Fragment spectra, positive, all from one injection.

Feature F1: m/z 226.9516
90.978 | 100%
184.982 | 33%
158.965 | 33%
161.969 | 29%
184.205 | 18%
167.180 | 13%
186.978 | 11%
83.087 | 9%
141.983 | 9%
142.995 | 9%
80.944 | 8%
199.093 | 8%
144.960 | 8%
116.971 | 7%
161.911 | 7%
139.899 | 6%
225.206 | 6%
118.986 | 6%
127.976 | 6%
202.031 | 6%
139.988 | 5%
Likely inorganic or metal-containing ion. This scan alone may not settle the call. Retention time: 13.5 min.

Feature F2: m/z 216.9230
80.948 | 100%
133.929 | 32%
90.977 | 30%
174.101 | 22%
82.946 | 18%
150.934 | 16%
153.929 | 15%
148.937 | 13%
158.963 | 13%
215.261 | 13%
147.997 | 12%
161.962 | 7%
Likely salt cluster ion: C2O2ClF3Na3+. This scan alone may not settle the call. Retention time: 13.9 min.

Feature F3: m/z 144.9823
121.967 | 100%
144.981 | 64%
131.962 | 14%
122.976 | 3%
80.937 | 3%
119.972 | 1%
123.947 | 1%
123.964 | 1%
Likely inorganic or metal-containing ion. Retention time: 13.7 min.

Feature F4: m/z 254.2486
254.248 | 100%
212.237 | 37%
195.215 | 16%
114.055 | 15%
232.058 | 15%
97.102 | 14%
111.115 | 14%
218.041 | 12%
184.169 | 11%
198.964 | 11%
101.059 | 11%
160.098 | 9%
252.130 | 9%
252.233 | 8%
Ion formula probably C16H32NO+. This scan alone may not settle the call. Retention time: 13.9 min.

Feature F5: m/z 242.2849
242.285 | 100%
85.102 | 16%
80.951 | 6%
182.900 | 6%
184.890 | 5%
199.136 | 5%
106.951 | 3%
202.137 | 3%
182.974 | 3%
The ion is C16H36N+. Retention time: 13.7 min.

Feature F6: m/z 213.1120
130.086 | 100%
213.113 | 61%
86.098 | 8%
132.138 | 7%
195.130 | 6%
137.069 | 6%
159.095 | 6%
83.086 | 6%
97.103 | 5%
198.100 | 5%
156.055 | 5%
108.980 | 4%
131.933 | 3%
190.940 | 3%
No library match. Formula: undetermined. Fragments with one fitting formula: 83.086 C6H11+. Retention time: 13.7 min.

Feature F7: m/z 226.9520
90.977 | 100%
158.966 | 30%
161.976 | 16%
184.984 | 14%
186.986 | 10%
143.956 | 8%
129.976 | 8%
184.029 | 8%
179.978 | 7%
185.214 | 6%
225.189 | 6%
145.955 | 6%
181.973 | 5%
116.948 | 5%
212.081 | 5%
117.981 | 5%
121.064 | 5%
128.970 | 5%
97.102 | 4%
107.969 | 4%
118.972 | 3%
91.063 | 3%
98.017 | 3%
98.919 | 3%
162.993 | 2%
Likely inorganic or metal-containing ion. This scan alone may not settle the call. Retention time: 14.1 min.

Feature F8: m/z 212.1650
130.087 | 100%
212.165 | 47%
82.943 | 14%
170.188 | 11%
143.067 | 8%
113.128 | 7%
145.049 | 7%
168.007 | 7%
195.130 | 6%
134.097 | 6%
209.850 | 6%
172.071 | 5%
The ion is C12H22NO2+. This scan alone may not settle the call. Retention time: 14.0 min.

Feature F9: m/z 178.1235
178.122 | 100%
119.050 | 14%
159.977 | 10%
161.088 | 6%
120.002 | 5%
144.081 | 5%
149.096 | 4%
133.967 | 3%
The ion is C11H16NO+. This scan alone may not settle the call. Retention time: 13.6 min.

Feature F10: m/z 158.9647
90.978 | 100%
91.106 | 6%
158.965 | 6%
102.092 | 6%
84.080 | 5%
Likely inorganic or metal-containing ion. This scan alone may not settle the call. Retention time: 13.5 min.

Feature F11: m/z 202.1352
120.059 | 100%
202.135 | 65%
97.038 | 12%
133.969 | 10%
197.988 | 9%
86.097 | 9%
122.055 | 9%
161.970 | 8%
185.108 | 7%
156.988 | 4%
Ion formula probably C11H21ClN+. This scan alone may not settle the call. Much of the strong signal is not assigned to this ion. Retention time: 13.7 min.

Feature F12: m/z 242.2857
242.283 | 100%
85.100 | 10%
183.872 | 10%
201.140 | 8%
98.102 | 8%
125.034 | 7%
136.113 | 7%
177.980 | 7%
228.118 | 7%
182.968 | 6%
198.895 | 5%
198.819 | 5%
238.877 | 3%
Ion formula probably C16H36N+. This scan alone may not settle the call. Retention time: 14.2 min.

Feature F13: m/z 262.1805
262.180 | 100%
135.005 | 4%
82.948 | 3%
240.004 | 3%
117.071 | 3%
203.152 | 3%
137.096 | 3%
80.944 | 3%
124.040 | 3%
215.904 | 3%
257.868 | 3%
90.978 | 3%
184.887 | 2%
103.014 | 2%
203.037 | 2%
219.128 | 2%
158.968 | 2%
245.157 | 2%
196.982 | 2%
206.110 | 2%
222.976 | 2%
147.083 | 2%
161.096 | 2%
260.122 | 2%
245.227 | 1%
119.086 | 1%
Ion formula probably C16H24NO2+. Retention time: 14.0 min.

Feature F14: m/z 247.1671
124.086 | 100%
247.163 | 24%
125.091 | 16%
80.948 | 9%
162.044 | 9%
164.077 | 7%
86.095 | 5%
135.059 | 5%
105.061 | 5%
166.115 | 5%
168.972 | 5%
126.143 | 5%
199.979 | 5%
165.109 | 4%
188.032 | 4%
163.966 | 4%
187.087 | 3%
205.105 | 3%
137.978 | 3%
Ion formula probably C12H19N6+. This scan alone may not settle the call. Retention time: 13.6 min.

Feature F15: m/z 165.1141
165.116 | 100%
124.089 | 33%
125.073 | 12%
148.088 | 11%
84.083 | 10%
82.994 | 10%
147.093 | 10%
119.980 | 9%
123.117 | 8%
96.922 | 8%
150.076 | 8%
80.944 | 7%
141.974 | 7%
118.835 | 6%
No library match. Formula: undetermined. Neutral losses: NH3 to 148.088. Fragments with one fitting formula: 123.117 C9H15+. Retention time: 13.8 min.

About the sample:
Organism: Mus musculus
Acquired on: maXis
This injection: health: autism spectrum disorder model
Study: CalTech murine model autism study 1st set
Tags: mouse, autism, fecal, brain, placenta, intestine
